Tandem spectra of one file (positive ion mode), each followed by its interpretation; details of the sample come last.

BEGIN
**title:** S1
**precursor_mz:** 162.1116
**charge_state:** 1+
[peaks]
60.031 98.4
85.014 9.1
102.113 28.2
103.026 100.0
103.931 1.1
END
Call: Ion formula probably C7H16NO3+. A better scan would help confirm this. RT 114 s.

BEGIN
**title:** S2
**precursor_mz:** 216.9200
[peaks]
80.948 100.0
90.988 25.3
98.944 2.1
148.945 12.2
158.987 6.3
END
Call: Reads as inorganic or metal-containing ion. RT 108 s.

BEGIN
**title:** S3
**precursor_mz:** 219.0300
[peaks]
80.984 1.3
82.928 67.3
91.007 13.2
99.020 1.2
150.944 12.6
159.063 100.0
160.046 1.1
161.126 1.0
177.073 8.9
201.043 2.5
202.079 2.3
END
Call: Reads as inorganic or metal-containing ion. A better scan would help confirm this. RT 108 s.

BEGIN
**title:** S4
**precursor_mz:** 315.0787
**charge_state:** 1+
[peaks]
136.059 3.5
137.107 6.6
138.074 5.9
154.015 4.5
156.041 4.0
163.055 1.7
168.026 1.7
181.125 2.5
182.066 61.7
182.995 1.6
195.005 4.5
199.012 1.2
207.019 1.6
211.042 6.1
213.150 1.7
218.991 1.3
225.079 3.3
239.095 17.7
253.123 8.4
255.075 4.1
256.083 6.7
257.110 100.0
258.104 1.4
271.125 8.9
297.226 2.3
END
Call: Ion formula probably C10H16N2NaO8+. A better scan would help confirm this. Some main peaks are unassigned, so the spectrum may be mixed. RT 113 s.

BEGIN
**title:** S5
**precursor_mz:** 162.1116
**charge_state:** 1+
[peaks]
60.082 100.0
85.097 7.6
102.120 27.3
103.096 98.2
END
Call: Ion formula probably C7H16NO3+. A better scan would help confirm this. Some main peaks are unassigned, so the spectrum may be mixed. RT 113 s.

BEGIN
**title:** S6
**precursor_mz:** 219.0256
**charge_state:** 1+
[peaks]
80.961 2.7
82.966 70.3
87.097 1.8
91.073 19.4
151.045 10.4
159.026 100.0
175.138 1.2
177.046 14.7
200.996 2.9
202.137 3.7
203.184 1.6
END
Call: Reads as inorganic or metal-containing ion. A better scan would help confirm this. RT 108 s.

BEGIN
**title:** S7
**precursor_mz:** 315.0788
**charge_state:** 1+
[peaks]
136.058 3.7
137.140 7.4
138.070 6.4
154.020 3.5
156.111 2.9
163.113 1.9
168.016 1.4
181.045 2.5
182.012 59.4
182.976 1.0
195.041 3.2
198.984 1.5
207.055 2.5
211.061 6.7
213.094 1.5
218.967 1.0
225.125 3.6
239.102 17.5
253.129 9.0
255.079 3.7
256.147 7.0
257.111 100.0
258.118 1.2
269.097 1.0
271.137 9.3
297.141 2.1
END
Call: Ion formula probably C10H16N2NaO8+. A better scan would help confirm this. Some main peaks are unassigned, so the spectrum may be mixed. RT 112 s.

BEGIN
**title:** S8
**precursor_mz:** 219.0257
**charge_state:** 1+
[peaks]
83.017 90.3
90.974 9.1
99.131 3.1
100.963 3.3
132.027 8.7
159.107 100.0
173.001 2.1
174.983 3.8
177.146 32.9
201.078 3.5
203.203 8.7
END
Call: Reads as inorganic or metal-containing ion. A better scan would help confirm this. RT 112 s.

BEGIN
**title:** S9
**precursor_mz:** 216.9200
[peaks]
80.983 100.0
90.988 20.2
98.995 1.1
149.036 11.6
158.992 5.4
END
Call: Reads as inorganic or metal-containing ion. A better scan would help confirm this. RT 107 s.

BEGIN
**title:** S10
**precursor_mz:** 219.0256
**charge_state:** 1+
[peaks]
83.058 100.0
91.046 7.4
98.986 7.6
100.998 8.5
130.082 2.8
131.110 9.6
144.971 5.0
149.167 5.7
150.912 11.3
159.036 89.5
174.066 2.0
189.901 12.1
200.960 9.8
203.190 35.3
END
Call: Reads as inorganic or metal-containing ion. A better scan would help confirm this. RT 113 s.

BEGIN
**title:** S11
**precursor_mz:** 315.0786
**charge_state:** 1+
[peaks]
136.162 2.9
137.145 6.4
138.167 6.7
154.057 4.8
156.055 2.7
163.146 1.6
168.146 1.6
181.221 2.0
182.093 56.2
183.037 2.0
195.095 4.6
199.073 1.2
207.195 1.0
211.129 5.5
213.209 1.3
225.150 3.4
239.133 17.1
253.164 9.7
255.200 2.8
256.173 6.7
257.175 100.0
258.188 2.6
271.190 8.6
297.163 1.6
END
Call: Ion formula probably C10H16N2NaO8+. A better scan would help confirm this. Some main peaks are unassigned, so the spectrum may be mixed. RT 114 s.

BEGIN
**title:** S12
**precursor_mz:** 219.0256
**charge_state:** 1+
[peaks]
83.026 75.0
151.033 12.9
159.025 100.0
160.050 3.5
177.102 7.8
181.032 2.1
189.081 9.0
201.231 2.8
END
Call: Reads as inorganic or metal-containing ion. A better scan would help confirm this. RT 111 s.

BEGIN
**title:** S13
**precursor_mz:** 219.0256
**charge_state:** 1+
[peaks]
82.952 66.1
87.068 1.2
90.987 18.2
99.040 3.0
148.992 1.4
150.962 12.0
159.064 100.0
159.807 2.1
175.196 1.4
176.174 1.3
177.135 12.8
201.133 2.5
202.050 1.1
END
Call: Reads as inorganic or metal-containing ion. A better scan would help confirm this. RT 109 s.

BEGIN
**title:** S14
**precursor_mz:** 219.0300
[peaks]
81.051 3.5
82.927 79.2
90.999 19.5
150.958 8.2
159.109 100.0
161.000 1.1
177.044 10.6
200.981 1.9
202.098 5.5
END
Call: Reads as inorganic or metal-containing ion. A better scan would help confirm this. RT 107 s.

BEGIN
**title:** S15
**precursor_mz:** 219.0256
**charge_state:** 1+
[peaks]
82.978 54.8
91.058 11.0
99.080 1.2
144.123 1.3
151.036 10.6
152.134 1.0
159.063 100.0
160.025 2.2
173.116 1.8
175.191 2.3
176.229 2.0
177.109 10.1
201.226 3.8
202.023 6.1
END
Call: Reads as inorganic or metal-containing ion. A better scan would help confirm this. RT 110 s.

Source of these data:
Organism or sample type: Homo sapiens
MS platform: LTQ Orbitrap Velos (Thermo Scientific)
Preparation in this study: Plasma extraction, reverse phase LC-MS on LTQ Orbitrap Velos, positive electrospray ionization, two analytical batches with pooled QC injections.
Run details: material: maternal plasma
Project: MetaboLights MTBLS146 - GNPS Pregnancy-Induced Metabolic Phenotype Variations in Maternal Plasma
